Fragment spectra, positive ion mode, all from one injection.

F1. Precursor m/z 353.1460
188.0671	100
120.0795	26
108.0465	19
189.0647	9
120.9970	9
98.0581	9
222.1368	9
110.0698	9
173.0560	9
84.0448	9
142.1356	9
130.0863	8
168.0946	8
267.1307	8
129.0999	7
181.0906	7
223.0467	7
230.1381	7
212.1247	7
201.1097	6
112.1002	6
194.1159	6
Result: Tentative composition C18H22N2NaO4+. Another ion of the same compound would help confirm this. RT = 0.8 min.
Peak formulas, by exact mass: 223.0467 C11H8N2NaO2+; 189.0647 C10H9N2O2+; 188.0671 C9H11NNaO2+; 130.0863 C6H12NO2+; 120.0795 C8H10N+; 98.0581 C3H9NNaO+; 84.0448 C4H6NO+

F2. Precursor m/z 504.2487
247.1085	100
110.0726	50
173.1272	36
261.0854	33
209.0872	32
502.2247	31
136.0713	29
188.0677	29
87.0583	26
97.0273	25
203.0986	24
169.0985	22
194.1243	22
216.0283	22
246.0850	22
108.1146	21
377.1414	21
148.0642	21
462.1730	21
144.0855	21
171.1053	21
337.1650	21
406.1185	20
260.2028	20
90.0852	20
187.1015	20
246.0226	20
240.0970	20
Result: Unassigned. RT = 1.1 min

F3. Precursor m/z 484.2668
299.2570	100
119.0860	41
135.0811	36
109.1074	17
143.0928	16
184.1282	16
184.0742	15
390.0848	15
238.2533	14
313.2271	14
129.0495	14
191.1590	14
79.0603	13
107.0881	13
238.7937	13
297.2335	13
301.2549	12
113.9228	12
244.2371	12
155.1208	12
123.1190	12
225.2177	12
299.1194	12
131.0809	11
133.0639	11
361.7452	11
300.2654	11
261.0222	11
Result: Fragments with one fitting formula: 135.0811 C9H11O+, 119.0860 C9H11+. RT = 6.2 min

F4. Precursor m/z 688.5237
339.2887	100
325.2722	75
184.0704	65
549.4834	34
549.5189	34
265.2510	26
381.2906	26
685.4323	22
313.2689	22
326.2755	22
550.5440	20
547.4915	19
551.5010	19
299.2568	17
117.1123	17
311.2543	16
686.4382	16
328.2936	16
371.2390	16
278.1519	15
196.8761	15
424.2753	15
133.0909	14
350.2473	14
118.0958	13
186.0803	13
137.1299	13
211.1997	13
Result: Ion C38H75NO7P+, likely [M+H]+ of C38H74NO7P; structure open. Class: Glycerophospholipids. RT = 9.2 min.
Peak formulas, by exact mass: 551.5010 C35H67O4+; 549.5189 C36H69O3+; 549.4834 C35H65O4+; 350.2473 C24H32NO+; 339.2887 C21H39O3+; 325.2722 C20H37O3+; 299.2568 C18H35O3+; 265.2510 C18H33O+

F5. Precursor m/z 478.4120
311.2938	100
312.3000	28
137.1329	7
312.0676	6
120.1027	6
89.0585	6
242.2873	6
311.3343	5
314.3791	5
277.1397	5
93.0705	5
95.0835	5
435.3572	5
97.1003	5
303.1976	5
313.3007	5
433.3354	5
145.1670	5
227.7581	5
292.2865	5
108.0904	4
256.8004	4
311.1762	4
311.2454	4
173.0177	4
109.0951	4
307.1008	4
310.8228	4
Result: Ion C26H56NO6+, likely [M+NH4]+ of C26H52O6; structure open. Much of the strong signal is not assigned to this ion. RT = 9.6 min

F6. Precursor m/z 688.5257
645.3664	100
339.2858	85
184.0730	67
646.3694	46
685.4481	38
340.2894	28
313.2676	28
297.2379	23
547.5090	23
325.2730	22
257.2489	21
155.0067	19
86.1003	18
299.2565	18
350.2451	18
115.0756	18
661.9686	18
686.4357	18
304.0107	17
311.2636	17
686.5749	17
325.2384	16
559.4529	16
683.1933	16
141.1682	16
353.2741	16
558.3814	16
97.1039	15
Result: Tentative composition C38H75NO7P+. RT = 10.4 min

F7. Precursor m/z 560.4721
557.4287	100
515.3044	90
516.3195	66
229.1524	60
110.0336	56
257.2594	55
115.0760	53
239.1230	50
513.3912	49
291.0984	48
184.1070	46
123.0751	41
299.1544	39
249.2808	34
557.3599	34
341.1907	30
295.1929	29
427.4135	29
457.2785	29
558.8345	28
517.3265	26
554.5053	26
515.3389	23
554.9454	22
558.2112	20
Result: Fragments with one fitting formula: 115.0760 C6H11O2+, 110.0336 C4H4N3O+. RT = 12.8 min

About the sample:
Species named by the depositors: Homo sapiens
Instrument: maXis
Preparation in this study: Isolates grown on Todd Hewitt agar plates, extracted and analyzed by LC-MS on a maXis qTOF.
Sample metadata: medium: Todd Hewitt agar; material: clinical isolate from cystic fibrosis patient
Project: CF Strains Todd Hewitt Agar
Keywords: Cystic fibrosis, bacterial isolates
